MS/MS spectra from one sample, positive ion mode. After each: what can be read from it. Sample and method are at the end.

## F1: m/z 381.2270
55.055/22 "C4H7+"; 57.034/40 "C3H5O+"; 67.054/28 "C5H7+"; 79.054/23 "C6H7+"; 81.070/30 "C6H9+"; 85.066/15 "C5H9O+"; 93.070/36 "C7H9+"; 95.049/21 "C6H7O+"; 95.085/26 "C7H11+"; 97.066/16 "C6H9O+"; 97.102/17 "C7H13+"; 99.044/32 "C5H7O2+"; 99.081/20 "C6H11O+"; 107.050/15 "C7H7O+"; 107.085/38 "C8H11+"; 109.065/22 "C7H9O+"; 109.101/33 "C8H13+"; 111.082/20 "C7H11O+"; 119.086/26 "C9H11+"; 123.080/23 "C8H11O+"; 125.096/42; 127.113/17; 133.103/17; 135.081/26 "C9H11O+"; 137.096/24 "C9H13O+"; 147.119/18; 149.098/17; 153.093/19; 155.108/17; 159.080/48 "C11H11O+"; 189.114/16; 233.156/18; 271.168/22 "C18H23O2+ (C3H10O4 lost)"; 289.179/67 "C18H25O3+ (C3H8O3 lost)"; 363.216/32 "C21H31O5+ (H2O lost)"; 381.226/100 "C21H33O6+ precursor"
Annotation: A weak lead: MG 18:5;O2, C21H32O6, [M+H]+. tR 4.1 min.

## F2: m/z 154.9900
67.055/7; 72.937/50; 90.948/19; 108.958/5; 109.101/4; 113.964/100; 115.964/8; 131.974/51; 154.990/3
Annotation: Likely inorganic or metal-containing ion. tR 4.1 min.

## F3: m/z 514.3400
59.050/43 "C3H7O+"; 71.049/51 "C4H7O+"; 81.070/33 "C6H9+"; 83.050/26 "C5H7O+"; 85.066/24 "C5H9O+"; 93.071/27 "C7H9+"; 95.050/25 "C6H7O+"; 95.086/34 "C7H11+"; 99.044/100 "C5H7O2+"; 107.086/44 "C8H11+"; 109.065/42 "C7H9O+"; 109.101/29 "C8H13+"; 111.081/18 "C7H11O+"; 119.087/21 "C9H11+"; 121.102/23 "C9H13+"; 123.080/33 "C8H11O+"; 125.061/25 "C7H9O2+"; 125.096/62; 127.077/26; 127.113/25; 133.103/22; 135.082/22; 137.098/25; 141.093/18; 143.107/30 "C8H15O2+"; 145.103/22; 147.119/18; 149.096/38 "C10H13O+"; 151.114/28; 153.093/28; 155.108/23; 163.113/19; 165.093/28; 167.109/24; 183.102/40 "C10H15O3+"; 209.157/19
Annotation: Ion C27H48NO8+, likely [M+NH4]+ of C27H44O8; structure open. tR 4.1 min.

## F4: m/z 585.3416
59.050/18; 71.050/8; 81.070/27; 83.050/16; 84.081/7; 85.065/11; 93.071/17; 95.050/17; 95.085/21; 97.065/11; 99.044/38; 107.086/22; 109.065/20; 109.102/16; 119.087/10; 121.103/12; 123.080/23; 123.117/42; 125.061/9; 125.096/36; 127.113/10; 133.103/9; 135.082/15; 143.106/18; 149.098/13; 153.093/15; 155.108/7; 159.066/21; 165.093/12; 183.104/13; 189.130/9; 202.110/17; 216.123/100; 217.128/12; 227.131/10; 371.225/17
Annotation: Small ions: 155.108 C9H15O2+, 127.113 C8H15O+, 125.061 C7H9O2+, 123.117 C9H15+, 119.087 C9H11+, 109.102 C8H13+, 107.086 C8H11+, 95.085 C7H11+, 93.071 C7H9+, 84.081 C5H10N+, 81.070 C6H9+, 59.050 C3H7O+. tR 4.1 min.

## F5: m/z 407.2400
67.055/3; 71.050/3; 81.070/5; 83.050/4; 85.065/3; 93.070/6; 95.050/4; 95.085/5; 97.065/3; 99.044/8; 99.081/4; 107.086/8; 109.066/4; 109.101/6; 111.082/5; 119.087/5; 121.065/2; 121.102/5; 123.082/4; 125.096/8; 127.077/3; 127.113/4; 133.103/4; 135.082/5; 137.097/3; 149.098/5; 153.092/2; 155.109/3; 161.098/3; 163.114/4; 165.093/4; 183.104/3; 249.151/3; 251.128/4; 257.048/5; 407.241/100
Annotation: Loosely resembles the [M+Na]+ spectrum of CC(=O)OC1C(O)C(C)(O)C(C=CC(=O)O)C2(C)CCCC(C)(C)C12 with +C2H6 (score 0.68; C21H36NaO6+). Small ions: 137.097 C9H13O+, 127.113 C8H15O+, 127.077 C7H11O2+, 123.082 C8H11O+, 121.102 C9H13+, 111.082 C7H11O+, 109.101 C8H13+, 109.066 C7H9O+, 107.086 C8H11+, 99.081 C6H11O+, 95.085 C7H11+, 93.070 C7H9+, 83.050 C5H7O+, 81.070 C6H9+, 67.055 C5H7+. tR 4.1 min.

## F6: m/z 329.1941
55.055/26 "C4H7+"; 67.055/30 "C5H7+"; 71.086/36 "C5H11+"; 81.070/40 "C6H9+"; 83.085/38 "C6H11+"; 93.070/35 "C7H9+"; 95.049/24 "C6H7O+"; 95.085/100 "C7H11+"; 97.101/64 "C7H13+"; 99.045/19 "C5H7O2+"; 99.080/44 "C6H11O+"; 107.085/39 "C8H11+"; 109.101/46 "C8H13+"; 119.085/23 "C9H11+"; 121.101/33 "C9H13+"; 123.043/20 "C7H7O2+"; 123.080/31 "C8H11O+"; 125.096/74; 132.055/47; 133.103/19; 135.082/18 "C9H11O+ (C8H18O5 lost)"; 135.118/18; 137.098/18; 139.112/37 "C9H15O+ (C8H14O5 lost)"; 141.091/21 "C8H13O2+ (C9H16O4 lost)"; 151.113/17; 153.093/18; 155.108/18; 163.112/26 "C11H15O+ (C6H14O5 lost)"; 173.119/18; 175.073/21; 189.112/60 "C9H17O4+ (C8H12O2 lost)"; 275.199/25; 277.216/21; 293.210/89; 311.219/28
Annotation: Best ion formula, uncertain: C17H29O6+. Another ion of the same compound would help confirm this. tR 4.1 min.

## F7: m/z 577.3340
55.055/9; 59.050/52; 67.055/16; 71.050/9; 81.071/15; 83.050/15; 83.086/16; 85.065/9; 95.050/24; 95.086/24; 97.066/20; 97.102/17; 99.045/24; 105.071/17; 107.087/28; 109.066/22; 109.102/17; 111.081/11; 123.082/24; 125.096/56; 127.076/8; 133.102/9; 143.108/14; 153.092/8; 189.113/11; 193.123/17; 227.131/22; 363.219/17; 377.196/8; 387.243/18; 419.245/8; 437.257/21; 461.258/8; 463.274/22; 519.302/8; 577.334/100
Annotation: Small ions: 143.108 C8H15O2+, 127.076 C7H11O2+, 123.082 C8H11O+, 109.102 C8H13+, 109.066 C7H9O+, 107.087 C8H11+, 105.071 C8H9+, 99.045 C5H7O2+, 97.102 C7H13+, 97.066 C6H9O+, 95.086 C7H11+, 95.050 C6H7O+, 83.086 C6H11+, 81.071 C6H9+, 67.055 C5H7+, 59.050 C3H7O+, 55.055 C4H7+. tR 4.1 min.

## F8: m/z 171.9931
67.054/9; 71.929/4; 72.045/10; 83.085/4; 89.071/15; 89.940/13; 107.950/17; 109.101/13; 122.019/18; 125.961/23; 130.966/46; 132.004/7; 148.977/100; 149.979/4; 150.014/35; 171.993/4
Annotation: Likely inorganic or metal-containing ion. tR 4.1 min.

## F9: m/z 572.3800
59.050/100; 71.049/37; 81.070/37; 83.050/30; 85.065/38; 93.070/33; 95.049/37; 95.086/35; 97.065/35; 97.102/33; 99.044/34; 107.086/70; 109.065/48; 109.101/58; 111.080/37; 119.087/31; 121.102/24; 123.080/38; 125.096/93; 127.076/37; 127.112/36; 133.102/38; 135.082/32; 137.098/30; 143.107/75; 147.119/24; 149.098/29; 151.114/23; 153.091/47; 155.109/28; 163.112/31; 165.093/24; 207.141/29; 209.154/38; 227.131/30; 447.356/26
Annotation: Formula candidates: C30H54NO9+, score 0.22. Small ions: 133.102 C10H13+, 121.102 C9H13+, 109.101 C8H13+, 107.086 C8H11+, 97.102 C7H13+, 95.086 C7H11+, 93.070 C7H9+, 83.050 C5H7O+, 81.070 C6H9+, 59.050 C3H7O+. tR 4.1 min.

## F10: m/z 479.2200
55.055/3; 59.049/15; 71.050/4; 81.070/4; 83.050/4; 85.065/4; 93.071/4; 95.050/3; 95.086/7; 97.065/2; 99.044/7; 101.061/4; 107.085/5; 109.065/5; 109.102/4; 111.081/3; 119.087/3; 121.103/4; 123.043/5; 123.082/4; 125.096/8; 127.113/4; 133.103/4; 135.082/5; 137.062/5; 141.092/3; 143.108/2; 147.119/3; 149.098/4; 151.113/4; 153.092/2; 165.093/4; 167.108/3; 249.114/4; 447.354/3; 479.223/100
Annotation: Small ions: 143.108 C8H15O2+, 119.087 C9H11+, 111.081 C7H11O+, 109.102 C8H13+, 107.085 C8H11+, 101.061 C5H9O2+, 95.086 C7H11+, 93.071 C7H9+, 81.070 C6H9+, 59.049 C3H7O+, 55.055 C4H7+. tR 4.1 min.

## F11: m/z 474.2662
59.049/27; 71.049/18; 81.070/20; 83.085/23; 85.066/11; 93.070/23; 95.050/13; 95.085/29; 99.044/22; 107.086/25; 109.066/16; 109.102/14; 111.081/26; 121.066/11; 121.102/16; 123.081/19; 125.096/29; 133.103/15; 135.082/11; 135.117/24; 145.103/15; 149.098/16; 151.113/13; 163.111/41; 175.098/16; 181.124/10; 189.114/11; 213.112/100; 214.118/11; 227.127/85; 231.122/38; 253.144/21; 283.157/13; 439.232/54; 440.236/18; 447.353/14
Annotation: Formula candidates: C27H40NO4S+, score 0.37. Neutral losses: H2O + NH3 to 439.232. Small ions: 135.117 C10H15+, 121.102 C9H13+, 121.066 C8H9O+, 109.102 C8H13+, 109.066 C7H9O+, 107.086 C8H11+, 95.085 C7H11+, 95.050 C6H7O+, 93.070 C7H9+, 83.085 C6H11+, 81.070 C6H9+, 59.049 C3H7O+. tR 4.1 min.

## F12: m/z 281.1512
55.055/4 "C4H7+"; 81.070/5 "C6H9+"; 91.054/5 "C7H7+ (C12H14O2 lost)"; 95.050/4 "C6H7O+ (C13H14O lost)"; 95.085/8 "C7H11+ (C12H10O2 lost)"; 105.070/7 "C8H9+ (C11H12O2 lost)"; 107.049/67 "C7H7O+ (C12H14O lost)"; 107.087/4 "C8H11+ (C11H10O2 lost)"; 108.054/5; 109.030/6 "C6H5O2+ (C13H16 lost)"; 109.102/4 "C8H13+ (C11H8O2 lost)"; 117.070/29 "C9H9+ (C10H12O2 lost)"; 119.087/5 "C9H11+ (C10H10O2 lost)"; 121.065/7 "C8H9O+ (C11H12O lost)"; 123.044/23 "C7H7O2+ (C12H14 lost)"; 131.086/9 "C10H11+ (C9H10O2 lost)"; 133.065/68 "C9H9O+ (C10H12O lost)"; 134.068/7; 135.082/4; 145.065/7 "C10H9O+ (C9H12O lost)"; 147.080/22 "C10H11O+ (C9H10O lost)"; 161.098/5; 163.076/6 "C10H11O2+ (C9H10 lost)"; 171.117/10 "C13H15+ (C6H6O2 lost)"; 173.096/5 "C12H13O+ (C7H8O lost)"; 187.112/18 "C13H15O+ (C6H6O lost)"; 197.060/13 "C13H9O2+ (C6H12 lost)"; 199.076/13 "C13H11O2+ (C6H10 lost)"; 207.084/5; 211.075/100 "C14H11O2+ (C5H10 lost)"; 212.079/17; 213.091/23 "C14H13O2+ (C5H8 lost)"; 225.091/26 "C15H13O2+ (C4H8 lost)"; 226.095/6; 239.106/15 "C16H15O2+ (C3H6 lost)"; 281.152/55 "C19H21O2+ precursor"
Annotation: Ion C19H21O2+, likely [M+H]+ of C19H20O2; structure open. tR 4.1 min.
Possible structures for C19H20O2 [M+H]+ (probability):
0.46 Oc1ccc2cc1Oc1ccc(cc1)CCCC=CCC2
0.54 none of these

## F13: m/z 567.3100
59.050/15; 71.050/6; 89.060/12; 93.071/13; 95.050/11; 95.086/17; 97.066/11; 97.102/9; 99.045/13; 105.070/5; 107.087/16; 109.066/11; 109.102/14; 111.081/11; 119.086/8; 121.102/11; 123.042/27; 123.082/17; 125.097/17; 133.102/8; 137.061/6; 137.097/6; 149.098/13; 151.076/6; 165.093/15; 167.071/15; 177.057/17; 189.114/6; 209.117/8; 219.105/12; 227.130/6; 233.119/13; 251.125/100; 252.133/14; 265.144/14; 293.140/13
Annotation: Small ions: 137.097 C9H13O+, 133.102 C10H13+, 123.082 C8H11O+, 121.102 C9H13+, 119.086 C9H11+, 111.081 C7H11O+, 109.102 C8H13+, 109.066 C7H9O+, 107.087 C8H11+, 105.070 C8H9+, 99.045 C5H7O2+, 97.102 C7H13+, 97.066 C6H9O+, 95.086 C7H11+, 93.071 C7H9+, 89.060 C4H9O2+, 59.050 C3H7O+. tR 4.1 min.

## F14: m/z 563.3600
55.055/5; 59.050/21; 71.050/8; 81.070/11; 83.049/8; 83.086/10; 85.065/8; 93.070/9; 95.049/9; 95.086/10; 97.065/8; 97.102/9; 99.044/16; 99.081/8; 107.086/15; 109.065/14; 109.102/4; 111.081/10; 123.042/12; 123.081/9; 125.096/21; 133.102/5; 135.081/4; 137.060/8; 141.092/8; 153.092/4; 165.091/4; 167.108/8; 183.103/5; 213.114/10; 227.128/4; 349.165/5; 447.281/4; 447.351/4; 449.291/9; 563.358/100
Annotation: Formula candidates: C32H51O8+, score 0.19. Small ions: 133.102 C10H13+, 109.102 C8H13+, 107.086 C8H11+, 97.102 C7H13+, 95.086 C7H11+, 93.070 C7H9+, 83.086 C6H11+, 81.070 C6H9+, 59.050 C3H7O+, 55.055 C4H7+. tR 4.1 min.

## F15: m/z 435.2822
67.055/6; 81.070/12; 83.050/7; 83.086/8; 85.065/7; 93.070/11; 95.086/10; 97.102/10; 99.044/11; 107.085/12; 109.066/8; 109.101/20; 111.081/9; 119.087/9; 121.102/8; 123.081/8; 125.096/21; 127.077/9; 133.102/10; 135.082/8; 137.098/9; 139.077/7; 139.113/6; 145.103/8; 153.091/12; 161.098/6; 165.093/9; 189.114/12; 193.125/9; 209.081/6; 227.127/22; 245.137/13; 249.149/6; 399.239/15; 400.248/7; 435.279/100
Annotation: Neutral losses: H2O + NH3 to 400.248. Small ions: 139.113 C9H15O+, 127.077 C7H11O2+, 123.081 C8H11O+, 121.102 C9H13+, 119.087 C9H11+, 111.081 C7H11O+, 109.101 C8H13+, 107.085 C8H11+, 97.102 C7H13+, 95.086 C7H11+, 93.070 C7H9+, 83.086 C6H11+, 81.070 C6H9+, 67.055 C5H7+. tR 4.1 min.

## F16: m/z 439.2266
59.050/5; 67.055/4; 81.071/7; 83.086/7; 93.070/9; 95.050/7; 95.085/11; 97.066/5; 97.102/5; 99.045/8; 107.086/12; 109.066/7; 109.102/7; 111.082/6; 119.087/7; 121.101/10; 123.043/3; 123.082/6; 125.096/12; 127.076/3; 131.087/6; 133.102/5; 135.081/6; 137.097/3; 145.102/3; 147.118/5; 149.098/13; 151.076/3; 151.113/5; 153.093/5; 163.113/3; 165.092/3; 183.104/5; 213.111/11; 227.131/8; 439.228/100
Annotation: Small ions: 151.113 C10H15O+, 147.118 C11H15+, 145.102 C11H13+, 137.097 C9H13O+, 135.081 C9H11O+, 133.102 C10H13+, 127.076 C7H11O2+, 121.101 C9H13+, 111.082 C7H11O+, 109.102 C8H13+, 109.066 C7H9O+, 107.086 C8H11+, 99.045 C5H7O2+, 97.102 C7H13+, 97.066 C6H9O+, 95.085 C7H11+, 93.070 C7H9+, 83.086 C6H11+, 81.071 C6H9+, 67.055 C5H7+, 59.050 C3H7O+. tR 4.1 min.

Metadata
Organism or sample type: Homo sapiens
Acquired on: Q Exactive
Preparation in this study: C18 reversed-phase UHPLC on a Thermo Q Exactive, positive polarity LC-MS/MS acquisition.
Material: feces
Method: C18 RP-UHPLC, positive mode, Q Exactive
Project: ONR HumanStudy
Keywords: Sleep
